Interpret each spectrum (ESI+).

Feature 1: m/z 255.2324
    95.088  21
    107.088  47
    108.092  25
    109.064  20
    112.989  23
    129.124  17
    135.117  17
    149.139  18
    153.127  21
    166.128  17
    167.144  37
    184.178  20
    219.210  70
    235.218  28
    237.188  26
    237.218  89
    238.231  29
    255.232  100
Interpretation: Likely formula C16H30O2 ([M+H]+, ion C16H31O2+). Retention 5.7 min.

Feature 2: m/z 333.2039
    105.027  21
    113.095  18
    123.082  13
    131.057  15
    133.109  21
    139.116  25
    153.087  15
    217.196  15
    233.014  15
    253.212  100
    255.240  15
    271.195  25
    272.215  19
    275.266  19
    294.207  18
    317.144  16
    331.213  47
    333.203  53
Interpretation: Best ion formula, uncertain: C20H29O4+. This scan alone may not settle the call. Some main peaks are unassigned, so the spectrum may be mixed. Retention 5.7 min.

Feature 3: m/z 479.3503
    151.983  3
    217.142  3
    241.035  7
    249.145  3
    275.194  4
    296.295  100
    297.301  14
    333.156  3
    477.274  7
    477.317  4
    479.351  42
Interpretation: [M+H]+ of C24H50N2O5S; probably CCCCCCCCCCCCCCCC(=O)NCCC[N+](C)(C)CC(O)CS(=O)(=O)[O-] or a near isomer. This scan alone may not settle the call. (p = 0.74). Retention 5.8 min.
Ranked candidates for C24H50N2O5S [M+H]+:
  CCCCCCCCCCCCCCCC(=O)NCCC[N+](C)(C)CC(O)CS(=O)(=O)[O-], p=74%
  not listed, p=26%
Peaks:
  296.295 = C19H38NO+ (C5H13NO4S lost)
  479.351 = precursor

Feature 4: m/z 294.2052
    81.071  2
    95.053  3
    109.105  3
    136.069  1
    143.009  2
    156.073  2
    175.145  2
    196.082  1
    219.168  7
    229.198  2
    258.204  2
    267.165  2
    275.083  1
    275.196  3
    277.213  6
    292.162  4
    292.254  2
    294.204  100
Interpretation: Best ion formula, uncertain: C15H29NNaO3+. This scan alone may not settle the call. Retention 5.8 min.

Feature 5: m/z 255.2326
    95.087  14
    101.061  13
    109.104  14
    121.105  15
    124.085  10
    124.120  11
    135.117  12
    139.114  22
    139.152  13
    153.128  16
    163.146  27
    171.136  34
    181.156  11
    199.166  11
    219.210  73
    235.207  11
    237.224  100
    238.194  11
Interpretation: Likely formula C16H30O2 ([M+H]+, ion C16H31O2+). Retention 5.8 min.

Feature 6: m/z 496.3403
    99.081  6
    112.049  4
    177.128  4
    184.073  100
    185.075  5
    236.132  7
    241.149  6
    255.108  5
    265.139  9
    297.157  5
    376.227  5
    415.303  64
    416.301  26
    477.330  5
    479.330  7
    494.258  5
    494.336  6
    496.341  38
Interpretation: Best ion formula, uncertain: C24H51NO7P+. Class: Glycerophospholipids. (p = 0.83). Retention 5.8 min.
Peaks:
  99.081 = C6H11O+
  177.128 = C12H17O+
  184.073 = C5H15NO4P+

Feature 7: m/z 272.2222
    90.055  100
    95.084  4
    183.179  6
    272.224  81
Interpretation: Likely formula C15H29NO3 ([M+H]+, ion C15H30NO3+). Class: Carboxylic acids and derivatives. This scan alone may not settle the call. (p = 0.82). Retention 5.8 min.
Ranked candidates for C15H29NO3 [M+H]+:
  2-(dodecanoylamino)propanoic acid, CCCCCCCCCCCC(=O)NC(C)C(=O)O, p=13%
  N-Dodecanoyl-N-methylglycine, CCCCCCCCCCCC(=O)N(C)CC(=O)O, p=3%
  not listed, p=84%
Peaks:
  90.055 = C3H8NO2+ (C12H22O lost)
  272.224 = precursor

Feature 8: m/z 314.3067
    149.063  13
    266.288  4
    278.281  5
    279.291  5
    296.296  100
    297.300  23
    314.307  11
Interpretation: Ion formula C19H40NO2+; adduct and structure open. This scan alone may not settle the call. (p = 0.90). Retention 5.8 min.
Peaks:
  296.296 = C19H38NO+ (H2O lost)
  314.307 = precursor

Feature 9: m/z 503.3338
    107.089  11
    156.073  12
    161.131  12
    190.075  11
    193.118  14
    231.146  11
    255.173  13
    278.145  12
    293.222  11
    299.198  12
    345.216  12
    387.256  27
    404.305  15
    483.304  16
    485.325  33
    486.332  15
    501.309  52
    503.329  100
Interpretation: Best ion formula, uncertain: C28H48NaO6+. This scan alone may not settle the call. Retention 5.8 min.

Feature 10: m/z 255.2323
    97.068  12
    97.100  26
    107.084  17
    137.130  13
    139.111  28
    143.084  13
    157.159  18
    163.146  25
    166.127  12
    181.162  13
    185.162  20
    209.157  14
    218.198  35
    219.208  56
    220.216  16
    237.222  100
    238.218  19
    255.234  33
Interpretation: Ion formula C16H31O2+; adduct and structure open. Retention 5.8 min.

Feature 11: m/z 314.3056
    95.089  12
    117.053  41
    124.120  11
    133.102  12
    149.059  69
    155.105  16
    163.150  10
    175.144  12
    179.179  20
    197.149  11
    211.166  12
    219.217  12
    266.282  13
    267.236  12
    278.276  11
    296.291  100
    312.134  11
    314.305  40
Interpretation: Likely formula C19H39NO2 ([M+H]+, ion C19H40NO2+). Retention 5.8 min.

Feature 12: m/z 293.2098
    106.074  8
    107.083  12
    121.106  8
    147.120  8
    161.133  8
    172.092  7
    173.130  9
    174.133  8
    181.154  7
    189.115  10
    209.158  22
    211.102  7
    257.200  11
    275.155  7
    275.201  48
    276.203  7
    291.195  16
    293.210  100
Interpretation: Ion formula C18H29O3+; adduct and structure open. Retention 5.9 min.

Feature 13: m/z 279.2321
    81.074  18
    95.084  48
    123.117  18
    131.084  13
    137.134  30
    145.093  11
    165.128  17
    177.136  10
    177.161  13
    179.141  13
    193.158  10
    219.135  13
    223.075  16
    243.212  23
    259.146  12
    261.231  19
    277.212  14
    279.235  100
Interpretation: Neutral losses: 2 H2O to 243.212. Fragments with one fitting formula: 123.117 C9H15+. Retention 5.9 min.

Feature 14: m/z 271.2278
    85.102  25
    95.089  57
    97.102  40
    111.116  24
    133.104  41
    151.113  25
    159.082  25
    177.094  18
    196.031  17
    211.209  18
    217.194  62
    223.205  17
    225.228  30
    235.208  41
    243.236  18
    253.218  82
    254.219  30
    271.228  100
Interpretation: Ion formula C16H31O3+; adduct and structure open. This scan alone may not settle the call. Retention 5.9 min.

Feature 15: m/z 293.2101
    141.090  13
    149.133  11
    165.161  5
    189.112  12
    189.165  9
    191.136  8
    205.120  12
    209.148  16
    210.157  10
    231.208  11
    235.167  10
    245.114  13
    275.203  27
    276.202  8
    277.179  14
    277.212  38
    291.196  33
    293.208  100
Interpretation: Best ion formula, uncertain: C18H29O3+. This scan alone may not settle the call. Retention 5.9 min.

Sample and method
Organism: Homo sapiens
Mass spectrometer: maXis
Study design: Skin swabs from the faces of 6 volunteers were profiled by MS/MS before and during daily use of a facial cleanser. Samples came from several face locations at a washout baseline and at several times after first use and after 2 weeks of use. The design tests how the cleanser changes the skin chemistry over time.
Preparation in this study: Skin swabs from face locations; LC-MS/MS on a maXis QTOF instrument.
Time: day 1, 0 hours after first use
Treatment: Colgate facial cleanser
Material: facial skin swab
Title: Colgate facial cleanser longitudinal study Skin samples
Keywords: Facial cleanser, skin, temporal
Repository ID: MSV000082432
